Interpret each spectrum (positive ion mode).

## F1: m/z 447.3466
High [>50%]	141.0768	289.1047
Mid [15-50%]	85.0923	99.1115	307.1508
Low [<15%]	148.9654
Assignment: Ion formula probably C28H47O4+. This scan alone may not settle the call. Some main peaks are unassigned, so the spectrum may be mixed. Observed at 88.9 min.

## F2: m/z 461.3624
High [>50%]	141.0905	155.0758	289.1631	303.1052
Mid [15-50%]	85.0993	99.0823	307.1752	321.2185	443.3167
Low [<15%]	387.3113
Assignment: Ion formula probably C29H49O4+. This scan alone may not settle the call. Some main peaks are unassigned, so the spectrum may be mixed. Observed at 88.9 min.

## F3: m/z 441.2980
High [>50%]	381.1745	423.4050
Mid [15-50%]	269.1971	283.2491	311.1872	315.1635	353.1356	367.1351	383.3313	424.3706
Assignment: Ion formula probably C26H42NaO4+. Another ion of the same compound would help confirm this. Observed at 89.0 min.

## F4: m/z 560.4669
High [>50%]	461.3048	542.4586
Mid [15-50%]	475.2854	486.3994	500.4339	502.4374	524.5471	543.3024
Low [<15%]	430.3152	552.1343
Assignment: Ion formula probably C35H62NO4+. Observed at 89.0 min.

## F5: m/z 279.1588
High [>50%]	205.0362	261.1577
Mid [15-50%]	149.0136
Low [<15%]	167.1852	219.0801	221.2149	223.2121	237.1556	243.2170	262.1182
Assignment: Ion formula C16H23O4+; adduct and structure open. This scan alone may not settle the call. Some main peaks are unassigned, so the spectrum may be mixed. Observed at 89.1 min.

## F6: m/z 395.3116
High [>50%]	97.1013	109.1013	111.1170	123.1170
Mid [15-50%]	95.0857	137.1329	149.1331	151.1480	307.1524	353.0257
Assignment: Small ions: 151.1480 C11H19+, 149.1331 C11H17+, 137.1329 C10H17+, 123.1170 C9H15+, 111.1170 C8H15+, 109.1013 C8H13+, 97.1013 C7H13+, 95.0857 C7H11+. No confident formula. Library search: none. Observed at 89.1 min.

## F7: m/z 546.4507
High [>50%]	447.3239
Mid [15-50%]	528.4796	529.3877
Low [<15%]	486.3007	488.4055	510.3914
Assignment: Ion formula probably C34H60NO4+. This scan alone may not settle the call. Some main peaks are unassigned, so the spectrum may be mixed. Observed at 89.3 min.

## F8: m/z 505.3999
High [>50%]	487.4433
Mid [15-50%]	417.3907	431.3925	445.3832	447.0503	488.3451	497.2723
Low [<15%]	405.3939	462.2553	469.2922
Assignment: Ion formula probably C30H53N2O4+. This scan alone may not settle the call. Observed at 89.4 min.

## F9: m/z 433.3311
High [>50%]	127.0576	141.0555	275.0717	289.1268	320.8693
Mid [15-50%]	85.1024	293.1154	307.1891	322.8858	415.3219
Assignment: Ion formula probably C27H45O4+. Some main peaks are unassigned, so the spectrum may be mixed. Observed at 89.5 min.

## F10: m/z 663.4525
High [>50%]	495.2658 [C30H40O4P+]	551.3281 [C34H48O4P+]
Low [<15%]	439.2030 [C26H32O4P+]	607.3914 [C38H56O4P+]
Assignment: [M+H]+ of C42H63O4P, probably Tris(2,4-di-tert-butylphenyl)phosphate, CC(C)(C)c1ccc(OP(=O)(Oc2ccc(C(C)(C)C)cc2C(C)(C)C)Oc2ccc(C(C)(C)C)cc2C(C)(C)C)c(C(C)(C)C)c1. Likely class: Organic phosphoric acids and derivatives. Estimated probability 0.80. Observed at 89.5 min.
Chance of each structure for C42H63O4P [M+H]+: 0.80 Tris(2,4-di-tert-butylphenyl)phosphate, CC(C)(C)c1ccc(OP(=O)(Oc2ccc(C(C)(C)C)cc2C(C)(C)C)Oc2ccc(C(C)(C)C)cc2C(C)(C)C)c(C(C)(C)C)c1; 0.04 tris(3,5-ditert-butylphenyl) phosphate, CC(C)(C)c1cc(OP(=O)(Oc2cc(C(C)(C)C)cc(C(C)(C)C)c2)Oc2cc(C(C)(C)C)cc(C(C)(C)C)c2)cc(C(C)(C)C)c1; 0.16 not listed

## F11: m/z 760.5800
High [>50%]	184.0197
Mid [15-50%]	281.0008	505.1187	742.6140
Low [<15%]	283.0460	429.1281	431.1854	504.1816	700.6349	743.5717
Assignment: Ion formula probably C42H83NO8P+. This scan alone may not settle the call. Observed at 89.6 min.

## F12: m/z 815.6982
High [>50%]	184.0280 [C8H9O3P+•]
Mid [15-50%]	797.7697
Low [<15%]	630.6554 [C43H84NO+]	755.6886
Assignment: Ion formula probably C47H96N2O6P+. Estimated probability 0.73. Observed at 89.7 min.

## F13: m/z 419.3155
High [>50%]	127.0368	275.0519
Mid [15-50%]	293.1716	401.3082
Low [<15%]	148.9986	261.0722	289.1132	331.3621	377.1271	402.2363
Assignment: Ion formula probably C26H43O4+. Some main peaks are unassigned, so the spectrum may be mixed. Observed at 89.7 min.

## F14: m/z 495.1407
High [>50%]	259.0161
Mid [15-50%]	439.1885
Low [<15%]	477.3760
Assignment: Ranked ion formulas (unconfirmed): C28H24NaO7+ (38% of fragment height). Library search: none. Observed at 89.9 min.

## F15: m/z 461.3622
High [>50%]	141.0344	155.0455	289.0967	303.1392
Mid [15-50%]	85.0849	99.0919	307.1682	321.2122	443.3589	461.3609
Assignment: Ion formula C29H49O4+; adduct and structure open. This scan alone may not settle the call. Some main peaks are unassigned, so the spectrum may be mixed. Observed at 90.0 min.

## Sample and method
Sample origin: Mus musculus
Acquired on: LTQ Orbitrap Velos
This injection: material: lung; method: lipidomics LC-MS/MS positive mode, LTQ Orbitrap Velos; time: 7 days
Data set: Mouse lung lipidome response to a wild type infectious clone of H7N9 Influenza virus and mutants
Keywords: omics, lipidomics, H7N9
